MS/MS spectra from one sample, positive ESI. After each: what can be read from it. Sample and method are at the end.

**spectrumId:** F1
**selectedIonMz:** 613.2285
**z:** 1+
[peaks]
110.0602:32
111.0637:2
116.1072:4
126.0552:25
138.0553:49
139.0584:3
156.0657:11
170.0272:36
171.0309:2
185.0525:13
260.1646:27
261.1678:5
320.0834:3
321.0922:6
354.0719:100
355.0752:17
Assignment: Small ions: 156.0657 C7H10NO3+, 138.0553 C7H8NO2+, 126.0552 C6H8NO2+, 110.0602 C6H8NO+. No confident formula. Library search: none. RT 3.2 min.

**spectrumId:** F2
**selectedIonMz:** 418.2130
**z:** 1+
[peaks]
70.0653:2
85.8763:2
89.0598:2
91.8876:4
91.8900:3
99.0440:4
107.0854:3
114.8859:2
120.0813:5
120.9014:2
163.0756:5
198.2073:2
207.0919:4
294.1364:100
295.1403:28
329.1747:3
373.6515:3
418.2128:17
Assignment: Tentative formulas, best first: C25H28N3O3+, score 0.47. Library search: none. RT 3.3 min.

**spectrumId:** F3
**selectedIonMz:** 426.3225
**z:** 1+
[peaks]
86.0966:18
93.0699:11 C7H9+
95.0855:13 C7H11+
99.0444:11 C5H7O2+
107.0855:16 C8H11+
127.0755:9 C7H11O2+
145.1015:11 C11H13+
147.1172:24 C11H15+
165.1275:16 C11H17O+
193.1228:27 C12H17O2+
199.1490:14 C15H19+
213.1638:9 C16H21+
319.2408:10
322.2007:16
337.2521:22 C24H33O+ (loss of H11NO4)
355.2634:100 C24H35O2+ (loss of H9NO3)
356.2665:30
373.2732:23 C24H37O3+ (loss of 2 H2O + NH3)
Assignment: Tentatively cholic acid, CC(CCC(=O)O)C1CCC2C3C(O)CC4CC(O)CCC4(C)C3CC(O)C12C or a related isomer (C24H40O5, [M+NH4]+). Class: Steroids and steroid derivatives. RT 3.3 min.
Possible structures for C24H40O5 [M+NH4]+ (probability): Muricholic acid, CC(CCC(=O)O)C1CCC2C3C(O)C(O)C4CC(O)CCC4(C)C3CCC12C: 26%; cholic acid, CC(CCC(=O)O)C1CCC2C3C(O)CC4CC(O)CCC4(C)C3CC(O)C12C: 7%; 1,3,12-Trihydroxycholan-24-oic acid, CC(CCC(=O)O)C1CCC2C3CCC4CC(O)CC(O)C4(C)C3CC(O)C12C: 6%; 6a,12a-Dihydroxylithocholic acid, CC(CCC(=O)O)C1CCC2C3CC(O)C4CC(O)CCC4(C)C3CC(O)C12C: 5%; avicholic acid, CC(CCC(=O)O)C1C(O)CC2C3C(O)CC4CC(O)CCC4(C)C3CCC21C: 4%; something else: 52%

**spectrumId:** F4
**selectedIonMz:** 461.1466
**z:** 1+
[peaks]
207.0919:10
229.0740:4
332.0689:34
333.0723:5
334.0659:5
343.0725:5 C18H13ClN4Na+ (loss of C4H10N2O2)
346.0718:14 C18H14ClN3NaO+ (loss of C4H9N3O)
348.0687:3
361.0828:72 C18H15ClN4NaO+ (loss of C4H8N2O)
362.0859:18
363.0797:16
389.0891:100 C18H15ClN6NaO+ (loss of C4H8O)
390.0919:17
391.0853:17
404.1269:8
415.1295:3
433.1400:4
461.1466:21 C22H23ClN6NaO2+ (precursor)
Assignment: Tentative composition C22H23ClN6NaO2+. RT 3.6 min.

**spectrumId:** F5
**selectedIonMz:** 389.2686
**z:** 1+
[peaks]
57.0704:10 C4H9+
71.0858:14 C5H11+
81.0700:10 C6H9+
105.0700:8 C8H9+
107.0857:9 C8H11+
145.1014:11 C11H13+
147.1171:9 C11H15+
149.0235:100 C8H5O3+
197.1332:15 C15H17+ (loss of C9H20O4)
199.1484:9 C15H19+ (loss of C9H18O4)
243.1381:15 C16H19O2+ (loss of C8H18O2)
307.2423:28 C23H31+ (loss of CH6O4)
308.2450:8
325.2527:11 C23H33O+ (loss of CH2O2 + H2O)
335.2375:17 C24H31O+ (loss of 3 H2O)
353.2474:45 C24H33O2+ (loss of 2 H2O)
354.2512:11
371.2583:18 C24H35O3+ (loss of H2O)
Assignment: Tentatively 3-alpha-7-beta-12-keto, CC(CCC(=O)O)C1CCC2C3C(O)CC4CC(O)CCC4(C)C3CC(=O)C12C or a related isomer (C24H38O5, [M+H-H2O]+). Class: Steroids and steroid derivatives. RT 3.7 min.
Possible structures (probability): 9(11),(5beta)-Cholenic acid-3alpha-ol-12-one, CC(CCC(=O)O)C1CCC2C3CCC4CC(O)CCC4(C)C3=CC(=O)C12C as [M+H]+: 12%; 3-alpha-7-beta-12-keto, CC(CCC(=O)O)C1CCC2C3C(O)CC4CC(O)CCC4(C)C3CC(=O)C12C as [M+H-H2O]+: 8%; 3alpha-Hydroxy-15-oxo-5beta-chol-8-en-24-oic Acid, CC(CCC(=O)O)C1CC(=O)C2C3=C(CCC21C)C1(C)CCC(O)CC1CC3 as [M+H]+: 4%; something else: 76%

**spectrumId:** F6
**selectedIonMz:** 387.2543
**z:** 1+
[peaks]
81.0701:29 C6H9+
93.0699:28 C7H9+
95.0856:37 C7H11+
99.0441:26 C5H7O2+
107.0857:33 C8H11+
119.0858:26 C9H11+
145.1014:29 C11H13+
147.1170:35 C11H15+
159.1169:27 C12H15+
199.1484:21 C15H19+ (loss of C9H16O4)
211.1485:21 C16H19+ (loss of C8H16O4)
307.2417:21 C23H31+ (loss of CH4O4)
323.2369:31 C23H31O+ (loss of CH2O2 + H2O)
325.2522:36 C23H33O+ (loss of CH2O3)
335.2365:67
353.2476:100
369.2427:39 C24H33O3+ (loss of H2O)
371.2583:46
Assignment: Ion formula C24H35O4+; adduct and structure open. Class: Steroids and steroid derivatives. RT 3.8 min.

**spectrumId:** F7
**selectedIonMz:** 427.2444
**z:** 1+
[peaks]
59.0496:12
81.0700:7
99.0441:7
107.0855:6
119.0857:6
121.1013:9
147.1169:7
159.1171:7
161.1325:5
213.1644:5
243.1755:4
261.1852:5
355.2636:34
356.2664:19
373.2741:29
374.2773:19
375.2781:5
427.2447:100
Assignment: Small ions: 161.1325 C12H17+, 159.1171 C12H15+, 147.1169 C11H15+, 121.1013 C9H13+, 119.0857 C9H11+, 107.0855 C8H11+, 99.0441 C5H7O2+, 81.0700 C6H9+, 59.0496 C3H7O+. No confident formula. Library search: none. RT 3.9 min.

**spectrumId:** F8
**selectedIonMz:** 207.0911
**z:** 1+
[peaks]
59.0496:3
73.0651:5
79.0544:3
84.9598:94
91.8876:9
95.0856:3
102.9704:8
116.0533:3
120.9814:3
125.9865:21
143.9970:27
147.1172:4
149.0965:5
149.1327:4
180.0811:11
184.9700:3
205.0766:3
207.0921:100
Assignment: Tentative composition C14H11N2+. May be an in-source fragment. Some main peaks are unassigned, so the spectrum may be mixed. RT 4.0 min.

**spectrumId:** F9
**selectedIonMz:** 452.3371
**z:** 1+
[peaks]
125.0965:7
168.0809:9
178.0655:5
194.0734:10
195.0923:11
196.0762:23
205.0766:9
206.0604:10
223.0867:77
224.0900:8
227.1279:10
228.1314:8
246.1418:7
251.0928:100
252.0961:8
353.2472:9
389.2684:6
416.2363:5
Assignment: Tentative composition C26H46NO5+. This scan alone may not settle the call. Some main peaks are unassigned, so the spectrum may be mixed. RT 4.0 min.

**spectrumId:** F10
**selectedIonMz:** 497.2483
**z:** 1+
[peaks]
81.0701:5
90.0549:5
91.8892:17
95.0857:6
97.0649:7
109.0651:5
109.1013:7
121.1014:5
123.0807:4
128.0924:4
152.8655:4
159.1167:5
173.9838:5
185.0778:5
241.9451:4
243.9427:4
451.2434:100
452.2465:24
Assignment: Precursor loses CH2O2 to 451.2434. Small ions: 109.1013 C8H13+, 97.0649 C6H9O+, 95.0857 C7H11+. No confident formula. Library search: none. RT 4.1 min.

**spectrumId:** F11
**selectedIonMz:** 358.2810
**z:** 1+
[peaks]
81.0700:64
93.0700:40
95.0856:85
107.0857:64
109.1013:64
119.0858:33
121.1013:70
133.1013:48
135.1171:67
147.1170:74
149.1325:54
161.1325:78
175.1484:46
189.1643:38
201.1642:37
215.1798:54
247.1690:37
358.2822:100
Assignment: Small ions: 161.1325 C12H17+, 149.1325 C11H17+, 147.1170 C11H15+, 135.1171 C10H15+, 133.1013 C10H13+, 121.1013 C9H13+, 119.0858 C9H11+, 109.1013 C8H13+, 107.0857 C8H11+, 95.0856 C7H11+, 93.0700 C7H9+, 81.0700 C6H9+. No confident formula. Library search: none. RT 4.4 min.

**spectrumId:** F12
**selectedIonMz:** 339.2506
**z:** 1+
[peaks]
81.0700:2 C6H9+
85.0648:1 C5H9O+
93.0699:1 C7H9+
95.0855:2 C7H11+
105.0700:2 C8H9+
107.0856:2 C8H11+
109.1011:2 C8H13+
121.1012:1 C9H13+
123.0416:1 C5H8NaO2+
123.0806:1 C8H11O+
125.0966:1 C8H13O+
131.0859:1 C10H11+
149.1324:1 C11H17+ (loss of C7H19NaO4)
159.1166:2 C12H15+ (loss of C6H21NaO4)
209.0783:2
321.2578:7
322.2611:3
339.2508:100 C18H36NaO4+ (precursor)
Assignment: Tentative composition C18H36NaO4+. Another ion of the same compound would help confirm this. RT 4.5 min.

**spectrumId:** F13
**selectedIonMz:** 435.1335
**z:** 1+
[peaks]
89.0599:5
91.8888:6
97.0648:4 C6H9O+
99.0443:4 C5H7O2+
122.0514:4
153.0706:5 C12H9+
169.0763:4
178.0782:6
180.0811:32 C13H10N+
190.0656:28 C14H8N+
201.0432:5 C8H10ClN2O2+
206.0845:13 C14H10N2+•
207.0921:100 C14H11N2+
208.0959:11
235.0979:75 C14H11N4+
236.1021:9
287.9146:5
405.2596:4
Assignment: Ion C22H20ClN6O2+, likely [M+H]+ of C22H19ClN6O2; structure open. RT 4.5 min.

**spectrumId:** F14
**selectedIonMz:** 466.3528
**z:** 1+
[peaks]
95.0856:15 C7H11+
97.1012:29 C7H13+
109.1014:14 C8H13+
143.0858:20 C11H11+
145.1015:25 C11H13+
159.1169:18 C12H15+
171.1170:14 C13H15+
197.1331:14 C15H17+
213.1642:15 C16H21+
225.1640:14 C17H21+
253.1953:16 C19H25+
287.2007:15
377.2842:17 C27H37O+ (loss of H11NO4)
395.2946:100 C27H39O2+ (loss of H9NO3)
396.2980:34
413.3051:82 C27H41O3+ (loss of 2 H2O + NH3)
414.3084:28
431.3158:15 C27H43O4+ (loss of H2O + NH3)
Assignment: Ion C27H48NO5+, likely [M+NH4]+ of C27H44O5; structure open. RT 4.7 min.
Possible structures for C27H44O5 [M+NH4]+ (probability): CC(=CCCC(C)C1CCC2C3C(O)CC4CC(O)CCC4(C)C3CC(O)C12C)C(=O)O: 31%; C=CCC1C(O)C2C(CC(O)C3(C)C(C(C)CCC(=O)O)CCC23)C2(C)CCC(O)CC12: 7%; something else: 62%

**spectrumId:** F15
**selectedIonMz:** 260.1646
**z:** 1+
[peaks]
56.0500:10 C3H6N+
57.0704:22 C4H9+
58.0656:8 C3H8N+
71.0859:26 C5H11+ (loss of C11H11NO2)
74.0603:11 C3H8NO+ (loss of C13H14O)
85.1013:21 C6H13+ (loss of C10H9NO2)
90.9767:43
91.8884:14
98.0964:13 C6H12N+ (loss of C10H10O2)
109.0649:9 C7H9O+ (loss of C9H13NO)
116.1072:39 C6H14NO+ (loss of C10H8O)
149.0238:8
169.0860:14
172.9526:8
177.1343:8
183.0809:15 C13H11O+ (loss of C3H11NO)
244.1195:8
260.1644:100 C16H22NO2+ (precursor)
Assignment: Ion C16H22NO2+, likely [M+H]+ of C16H21NO2; structure open. Class: Naphthalenes. RT 5.5 min.

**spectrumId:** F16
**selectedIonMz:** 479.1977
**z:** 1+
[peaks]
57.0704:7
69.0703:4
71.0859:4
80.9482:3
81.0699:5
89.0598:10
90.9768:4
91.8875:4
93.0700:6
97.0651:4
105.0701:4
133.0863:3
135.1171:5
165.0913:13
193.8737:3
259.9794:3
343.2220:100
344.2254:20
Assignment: Small ions: 165.0913 C10H13O2+, 135.1171 C10H15+, 93.0700 C7H9+, 89.0598 C4H9O2+, 57.0704 C4H9+. No confident formula. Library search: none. RT 5.6 min.

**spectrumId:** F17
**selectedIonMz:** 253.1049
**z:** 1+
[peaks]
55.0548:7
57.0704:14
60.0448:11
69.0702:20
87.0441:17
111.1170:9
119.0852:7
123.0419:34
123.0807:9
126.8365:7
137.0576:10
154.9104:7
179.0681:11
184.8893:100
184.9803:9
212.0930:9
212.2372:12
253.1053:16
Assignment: Small ions: 123.0807 C8H11O+, 119.0852 C9H11+, 111.1170 C8H15+, 87.0441 C4H7O2+, 69.0702 C5H9+, 60.0448 C2H6NO+, 57.0704 C4H9+, 55.0548 C4H7+. No confident formula. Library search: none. RT 7.5 min.

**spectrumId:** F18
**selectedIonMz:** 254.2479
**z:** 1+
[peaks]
55.0547:16 C4H7+ (loss of C12H25NO)
57.0704:14 C4H9+ (loss of C12H23NO)
60.0448:20 C2H6NO+ (loss of C14H26)
69.0702:29 C5H9+ (loss of C11H23NO)
71.0859:10 C5H11+ (loss of C11H21NO)
83.0856:31 C6H11+ (loss of C10H21NO)
85.1013:7 C6H13+ (loss of C10H19NO)
97.1012:19 C7H13+ (loss of C9H19NO)
111.1171:12 C8H15+ (loss of C8H17NO)
123.0420:3
125.1325:5 C9H17+ (loss of C7H15NO)
133.0862:4
167.0856:4
185.8891:6
195.2108:3 C14H27+ (loss of C2H5NO)
212.2374:40 C14H30N+ (loss of C2H2O)
213.2409:6
254.2478:100 C16H32NO+ (precursor)
Assignment: Ion C16H32NO+, likely [M+H]+ of C16H31NO; structure open. RT 8.3 min.

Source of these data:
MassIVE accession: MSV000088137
